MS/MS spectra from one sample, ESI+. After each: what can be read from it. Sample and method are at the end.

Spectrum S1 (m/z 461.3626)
167.0346:3%;149.0232:86% = C8H5O3+;141.1638:4% = C10H21+;99.1174:11% = C7H15+;92.0235:5%;92.0187:3%;86.1051:3%;85.1017:100% = C6H13+;83.0860:3%;71.0862:87% = C5H11+;59.0612:3%;58.0739:3%;57.0707:59% = C4H9+
[M+H]+ of C29H48O4; a weak lead is CC(C)CCCCCCCCOC(=O)c1ccccc1C(=O)OCCCCCCCC(C)C or something close to it. Class: Benzene and substituted derivatives. RT = 545 s.
Ranked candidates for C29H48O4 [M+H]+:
  CC(C)CCCCCCCCOC(=O)c1ccccc1C(=O)OCCCCCCCC(C)C (16%)
  1-O-decyl 2-O-undecyl benzene-1,2-dicarboxylate, CCCCCCCCCCCOC(=O)c1ccccc1C(=O)OCCCCCCCCCC (8%)
  CC(C)CCCCCCCCCCOC(=O)c1ccccc1C(=O)OCCCCCC(C)C (5%)
  1-O-decyl 2-O-(9-methyldecyl) benzene-1,2-dicarboxylate, CCCCCCCCCCOC(=O)c1ccccc1C(=O)OCCCCCCCCC(C)C (4%)
  2-O-(8-methylnonyl) 1-O-undecyl benzene-1,2-dicarboxylate, CCCCCCCCCCCOC(=O)c1ccccc1C(=O)OCCCCCCCC(C)C (3%)
  other (64%)

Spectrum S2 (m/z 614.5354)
579.4982:82%;299.2568:29%;281.2482:26% = C18H33O2+;245.2264:24% = C18H29+;207.1739:24%;195.0364:100%;189.1118:32% = C9H17O4+;125.0965:30% = C8H13O+;121.1012:31% = C9H13+;107.0856:39% = C8H11+;97.1015:96% = C7H13+;95.0860:83% = C7H11+;83.0861:80% = C6H11+;81.0706:37% = C6H9+;73.0289:33% = C3H5O2+;69.0706:77% = C5H9+;67.0549:32% = C5H7+;57.0705:28% = C4H9+
Ion formula probably C36H72NO6+. RT = 546 s

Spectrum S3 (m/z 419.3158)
406.9122:3%;403.3795:3%;386.7975:3%;282.0851:2%;230.8687:3%;151.0964:3%;149.0233:100% = C8H5O3+;127.1481:3%;95.0861:4%;92.0218:4%;85.1018:45% = C6H13+;81.0704:3%;71.0862:73% = C5H11+;69.0706:3%;67.0854:2%;67.0551:2%;57.0707:32% = C4H9+
C26H43O4+; most likely C26H42O4 as [M+H]+. No structure assigned. RT = 545 s.
Ranked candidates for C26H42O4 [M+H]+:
  Diisononyl phthalate, CC(C)CCCCCCOC(=O)c1ccccc1C(=O)OCCCCCCC(C)C (30%)
  Bis(3,5,5-trimethylhexyl) phthalate, CC(CCOC(=O)c1ccccc1C(=O)OCCC(C)CC(C)(C)C)CC(C)(C)C (5%)
  bis(2,4-dimethylheptyl) benzene-1,2-dicarboxylate, CCCC(C)CC(C)COC(=O)c1ccccc1C(=O)OCC(C)CC(C)CCC (3%)
  other (62%)

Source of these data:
Species: Homo sapiens
Acquired on: Q-Exactive MS
Study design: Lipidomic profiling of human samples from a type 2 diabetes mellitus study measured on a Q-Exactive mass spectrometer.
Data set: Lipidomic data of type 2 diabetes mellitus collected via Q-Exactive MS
Keywords: metabolomics
Repository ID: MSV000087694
